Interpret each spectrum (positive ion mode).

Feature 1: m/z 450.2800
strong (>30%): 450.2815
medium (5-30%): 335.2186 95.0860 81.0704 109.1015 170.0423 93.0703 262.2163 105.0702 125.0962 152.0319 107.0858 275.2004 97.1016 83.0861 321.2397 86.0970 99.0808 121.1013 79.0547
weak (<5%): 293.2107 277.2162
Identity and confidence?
Fragments with one fitting formula: 109.1015 C8H13+, 107.0858 C8H11+, 105.0702 C8H9+, 99.0808 C6H11O+, 97.1016 C7H13+, 95.0860 C7H11+, 93.0703 C7H9+, 86.0970 C5H12N+, 83.0861 C6H11+, 81.0704 C6H9+, 79.0547 C6H7+. No formula scored well. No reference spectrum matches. RT 5.2 min.

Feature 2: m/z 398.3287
strong (>30%): 85.0289 [C4H5O2+] 398.3269 [precursor]
medium (5-30%): 95.0860 [C7H11+]
weak (<5%): 86.0322 81.0704 [C6H9+] 100.0397 109.1015 339.2528 144.1019 121.1013 97.1016 296.2945
Which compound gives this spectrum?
Ion formula probably C23H44NO4+. (p = 0.80). RT 5.1 min.

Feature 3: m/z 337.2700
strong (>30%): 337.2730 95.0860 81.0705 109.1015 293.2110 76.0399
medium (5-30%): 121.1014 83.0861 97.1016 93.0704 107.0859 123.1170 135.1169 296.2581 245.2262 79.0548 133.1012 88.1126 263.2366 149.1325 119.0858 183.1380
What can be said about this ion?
Fragments with one fitting formula: 123.1170 C9H15+, 119.0858 C9H11+, 109.1015 C8H13+, 107.0859 C8H11+, 97.1016 C7H13+, 95.0860 C7H11+, 93.0704 C7H9+, 88.1126 C5H14N+, 83.0861 C6H11+, 81.0705 C6H9+, 79.0548 C6H7+, 76.0399 C2H6NO2+. No formula scored well. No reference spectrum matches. RT 5.4 min.

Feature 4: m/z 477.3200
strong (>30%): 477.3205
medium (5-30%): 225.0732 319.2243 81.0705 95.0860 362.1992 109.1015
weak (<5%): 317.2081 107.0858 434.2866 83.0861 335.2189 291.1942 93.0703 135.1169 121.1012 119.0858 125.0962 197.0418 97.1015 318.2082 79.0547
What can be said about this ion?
Fragments with one fitting formula: 119.0858 C9H11+, 109.1015 C8H13+, 107.0858 C8H11+, 97.1015 C7H13+, 95.0860 C7H11+, 93.0703 C7H9+, 83.0861 C6H11+, 81.0705 C6H9+, 79.0547 C6H7+. No formula scored well. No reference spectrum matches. RT 5.4 min.

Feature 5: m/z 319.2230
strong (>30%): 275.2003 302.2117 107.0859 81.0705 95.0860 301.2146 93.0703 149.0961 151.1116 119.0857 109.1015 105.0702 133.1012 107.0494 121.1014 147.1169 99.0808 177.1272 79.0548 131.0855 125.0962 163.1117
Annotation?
Fragments with one fitting formula: 119.0857 C9H11+, 109.1015 C8H13+, 107.0859 C8H11+, 107.0494 C7H7O+, 105.0702 C8H9+, 99.0808 C6H11O+, 95.0860 C7H11+, 93.0703 C7H9+, 81.0705 C6H9+, 79.0548 C6H7+. No formula scored well. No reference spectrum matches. RT 5.2 min.

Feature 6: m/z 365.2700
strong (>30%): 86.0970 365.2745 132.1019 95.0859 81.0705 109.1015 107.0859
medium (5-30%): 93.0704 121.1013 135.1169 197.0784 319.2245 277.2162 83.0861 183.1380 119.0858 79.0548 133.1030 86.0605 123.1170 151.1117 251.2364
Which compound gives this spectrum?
Fragments with one fitting formula: 132.1019 C6H14NO2+, 123.1170 C9H15+, 119.0858 C9H11+, 109.1015 C8H13+, 107.0859 C8H11+, 95.0859 C7H11+, 93.0704 C7H9+, 86.0970 C5H12N+, 86.0605 C4H8NO+, 83.0861 C6H11+, 81.0705 C6H9+, 79.0548 C6H7+. No formula scored well. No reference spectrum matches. RT 5.1 min.

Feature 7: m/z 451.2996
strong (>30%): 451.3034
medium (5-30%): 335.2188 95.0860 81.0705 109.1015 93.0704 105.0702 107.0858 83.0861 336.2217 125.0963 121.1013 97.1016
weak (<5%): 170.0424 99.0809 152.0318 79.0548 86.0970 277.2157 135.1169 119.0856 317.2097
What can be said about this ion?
Fragments with one fitting formula: 119.0856 C9H11+, 109.1015 C8H13+, 107.0858 C8H11+, 105.0702 C8H9+, 99.0809 C6H11O+, 97.1016 C7H13+, 95.0860 C7H11+, 93.0704 C7H9+, 86.0970 C5H12N+, 83.0861 C6H11+, 81.0705 C6H9+, 79.0548 C6H7+. No formula scored well. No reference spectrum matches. RT 5.1 min.

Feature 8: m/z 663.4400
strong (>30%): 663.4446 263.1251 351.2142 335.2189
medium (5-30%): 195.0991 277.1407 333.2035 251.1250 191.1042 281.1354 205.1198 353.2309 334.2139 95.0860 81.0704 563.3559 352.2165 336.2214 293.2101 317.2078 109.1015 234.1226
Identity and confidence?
Fragments with one fitting formula: 109.1015 C8H13+, 95.0860 C7H11+, 81.0704 C6H9+. No formula scored well. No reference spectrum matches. RT 5.2 min.

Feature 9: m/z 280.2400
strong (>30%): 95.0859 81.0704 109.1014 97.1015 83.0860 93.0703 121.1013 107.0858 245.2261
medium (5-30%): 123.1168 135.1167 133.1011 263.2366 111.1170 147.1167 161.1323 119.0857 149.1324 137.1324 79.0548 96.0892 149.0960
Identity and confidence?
Ion formula probably C16H35KN+. Another ion of the same compound would help confirm this. RT 5.3 min.

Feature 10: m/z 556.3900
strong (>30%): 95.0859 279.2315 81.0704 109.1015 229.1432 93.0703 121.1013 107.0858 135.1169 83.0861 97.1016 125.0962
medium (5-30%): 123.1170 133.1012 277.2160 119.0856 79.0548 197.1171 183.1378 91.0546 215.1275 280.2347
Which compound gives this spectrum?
Fragments with one fitting formula: 123.1170 C9H15+, 119.0856 C9H11+, 109.1015 C8H13+, 107.0858 C8H11+, 97.1016 C7H13+, 95.0859 C7H11+, 93.0703 C7H9+, 91.0546 C7H7+, 83.0861 C6H11+, 81.0704 C6H9+, 79.0548 C6H7+. No formula scored well. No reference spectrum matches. RT 5.4 min.

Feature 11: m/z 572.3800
strong (>30%): 81.0704 [C6H9+] 95.0859 [C7H11+] 109.1015 [C8H13+] 279.2316 [C18H31O2+] 93.0703 [C7H9+] 107.0858 [C8H11+] 97.1016 [C7H13+] 121.1013 83.0861 [C6H11+] 125.0962 133.1012 135.1169 79.0548 [C6H7+] 119.0857 [C9H11+] 293.2105 [C18H29O3+]
medium (5-30%): 123.1170 [C9H15+] 105.0702 [C8H9+] 277.2162 [C18H29O2+] 91.0547 [C7H7+] 147.1168 [C11H15+] 137.0962 [C9H13O+] 99.0808 [C6H11O+]
What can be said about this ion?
Ion formula probably C30H54NO9+. (p = 0.56). RT 5.3 min.

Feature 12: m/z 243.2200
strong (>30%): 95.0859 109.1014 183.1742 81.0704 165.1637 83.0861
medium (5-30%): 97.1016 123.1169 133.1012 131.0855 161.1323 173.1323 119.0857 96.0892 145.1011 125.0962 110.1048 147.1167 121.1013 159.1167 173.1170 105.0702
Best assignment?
No formula scored well. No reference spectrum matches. RT 5.2 min.

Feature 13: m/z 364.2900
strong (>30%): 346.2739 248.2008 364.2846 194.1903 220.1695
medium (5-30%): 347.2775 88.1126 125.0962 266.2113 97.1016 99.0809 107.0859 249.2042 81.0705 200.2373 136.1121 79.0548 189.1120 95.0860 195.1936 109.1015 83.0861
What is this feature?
Fragments with one fitting formula: 136.1121 C9H14N+, 109.1015 C8H13+, 107.0859 C8H11+, 99.0809 C6H11O+, 97.1016 C7H13+, 95.0860 C7H11+, 88.1126 C5H14N+, 83.0861 C6H11+, 81.0705 C6H9+, 79.0548 C6H7+. No formula scored well. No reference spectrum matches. RT 5.5 min.

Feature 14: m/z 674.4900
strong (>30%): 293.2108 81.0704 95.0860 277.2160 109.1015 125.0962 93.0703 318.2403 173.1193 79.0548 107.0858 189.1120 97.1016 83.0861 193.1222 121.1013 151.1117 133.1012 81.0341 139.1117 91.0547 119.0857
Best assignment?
Fragments with one fitting formula: 139.1117 C9H15O+, 119.0857 C9H11+, 109.1015 C8H13+, 107.0858 C8H11+, 97.1016 C7H13+, 95.0860 C7H11+, 93.0703 C7H9+, 91.0547 C7H7+, 83.0861 C6H11+, 81.0704 C6H9+, 81.0341 C5H5O+, 79.0548 C6H7+. Candidate ion formulas, none certain: C40H69NO5P+ (score 0.27, explains 95%). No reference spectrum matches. RT 5.2 min.

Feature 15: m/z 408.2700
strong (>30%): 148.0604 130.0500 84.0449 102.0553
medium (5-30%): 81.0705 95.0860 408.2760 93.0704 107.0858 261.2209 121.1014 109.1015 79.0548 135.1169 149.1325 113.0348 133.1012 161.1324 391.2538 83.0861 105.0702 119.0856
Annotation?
Fragments with one fitting formula: 161.1324 C12H17+, 149.1325 C11H17+, 130.0500 C5H8NO3+, 119.0856 C9H11+, 113.0348 C4H5N2O2+, 109.1015 C8H13+, 107.0858 C8H11+, 105.0702 C8H9+, 102.0553 C4H8NO2+, 95.0860 C7H11+, 93.0704 C7H9+, 84.0449 C4H6NO+, 83.0861 C6H11+, 81.0705 C6H9+, 79.0548 C6H7+. No formula scored well. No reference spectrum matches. RT 5.2 min.

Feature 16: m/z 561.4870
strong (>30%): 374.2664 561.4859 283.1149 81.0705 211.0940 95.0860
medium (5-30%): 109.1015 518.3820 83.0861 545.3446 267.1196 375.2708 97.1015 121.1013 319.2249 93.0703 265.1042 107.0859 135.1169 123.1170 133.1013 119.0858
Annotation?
Ion formula probably C36H65O4+. RT 5.4 min.

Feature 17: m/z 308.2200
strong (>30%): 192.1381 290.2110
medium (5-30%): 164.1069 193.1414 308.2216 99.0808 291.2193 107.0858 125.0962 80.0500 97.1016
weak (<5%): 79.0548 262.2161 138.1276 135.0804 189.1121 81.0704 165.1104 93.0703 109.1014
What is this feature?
Mass differences fit H2O to 290.2110. Fragments with one fitting formula: 107.0858 C8H11+, 99.0808 C6H11O+, 97.1016 C7H13+, 80.0500 C5H6N+. No formula scored well. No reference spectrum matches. RT 5.1 min.

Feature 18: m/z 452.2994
strong (>30%): 452.2986 [precursor]
medium (5-30%): 170.0422 [C5H9NNaO4+] 152.0317 [C5H7NNaO3+] 95.0860 [C7H11+] 81.0704 [C6H9+] 434.2873 [C23H41NNaO5+]
weak (<5%): 93.0703 [C7H9+] 109.1014 [C8H13+] 282.2788 [C18H36NO+] 308.2212 [C16H31NNaO3+] 107.0858 [C8H11+] 323.2555 [C18H36NaO3+] 121.1013 83.0862 [C6H11+] 79.0548 [C6H7+] 125.0962 277.2161 [C18H29O2+] 97.1016 [C7H13+] 282.2067 [C16H28NO3+] 119.0857 [C9H11+] 105.0702 [C8H9+] 293.2111 [C18H29O3+]
Which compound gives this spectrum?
Tentatively 2-(12-hydroxyoctadecanoylamino)pentanedioic acid, CCCCCCC(O)CCCCCCCCCCC(=O)NC(CCC(=O)O)C(=O)O or a related isomer (C23H43NO6, [M+Na]+). Likely class: Carboxylic acids and derivatives. Another ion of the same compound would help confirm this. (p = 0.52). RT 5.1 min.

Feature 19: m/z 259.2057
strong (>30%): 259.2054 [precursor] 243.2105 189.1273 [C13H17O+] 105.0702 [C8H9+] 161.1324 [C12H17+] 147.1167 [C11H15+] 145.1011 [C11H13+] 241.1949 [C18H25+] 173.1324 [C13H17+] 131.0856 [C10H11+]
medium (5-30%): 159.1167 [C12H15+] 117.0701 [C9H9+] 133.1012 143.0854 [C11H11+] 121.1013 81.0704 [C6H9+] 185.1324 [C14H17+] 95.0859 [C7H11+] 93.0703 [C7H9+] 91.0547 [C7H7+] 157.1011 [C12H13+] 119.0857 [C9H11+]
Annotation?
Ion formula C18H27O+; adduct and structure open. Likely class: Fatty Acyls. (p = 1.00). RT 5.3 min.

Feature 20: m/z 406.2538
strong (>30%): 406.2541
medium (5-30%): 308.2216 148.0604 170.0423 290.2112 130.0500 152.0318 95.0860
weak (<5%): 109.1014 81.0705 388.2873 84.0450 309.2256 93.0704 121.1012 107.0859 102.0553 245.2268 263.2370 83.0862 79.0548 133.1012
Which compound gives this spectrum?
Fragments with one fitting formula: 130.0500 C5H8NO3+, 109.1014 C8H13+, 107.0859 C8H11+, 102.0553 C4H8NO2+, 95.0860 C7H11+, 93.0704 C7H9+, 84.0450 C4H6NO+, 83.0862 C6H11+, 81.0705 C6H9+, 79.0548 C6H7+. No formula scored well. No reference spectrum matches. RT 5.2 min.

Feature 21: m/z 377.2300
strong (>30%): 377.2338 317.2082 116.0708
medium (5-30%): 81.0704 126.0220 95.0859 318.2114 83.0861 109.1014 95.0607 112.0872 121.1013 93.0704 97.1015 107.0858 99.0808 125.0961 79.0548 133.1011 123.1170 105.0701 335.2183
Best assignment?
C22H33O5+; most likely C22H32O5 as [M+H]+. No structure assigned. RT 5.3 min.

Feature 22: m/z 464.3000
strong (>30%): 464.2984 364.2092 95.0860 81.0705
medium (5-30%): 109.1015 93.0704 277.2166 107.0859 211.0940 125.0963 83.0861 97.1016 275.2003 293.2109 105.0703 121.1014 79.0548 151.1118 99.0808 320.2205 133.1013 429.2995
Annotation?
Fragments with one fitting formula: 151.1118 C10H15O+, 109.1015 C8H13+, 107.0859 C8H11+, 105.0703 C8H9+, 99.0808 C6H11O+, 97.1016 C7H13+, 95.0860 C7H11+, 93.0704 C7H9+, 83.0861 C6H11+, 81.0705 C6H9+, 79.0548 C6H7+. No formula scored well. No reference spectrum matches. RT 5.2 min.

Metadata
Organism listed for the study: Homo sapiens
MS platform: Q Exactive
Preparation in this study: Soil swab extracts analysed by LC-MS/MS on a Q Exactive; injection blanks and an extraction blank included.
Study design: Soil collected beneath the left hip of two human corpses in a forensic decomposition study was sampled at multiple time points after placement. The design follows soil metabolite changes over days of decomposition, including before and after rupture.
Sample: setting: pine forest; time: 18 days since placement; material: soil beneath corpse left hip; treatment: corpse decomposition; health: post rupture
Project: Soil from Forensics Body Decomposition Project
Tags: Corpse, Swab, Decomposition
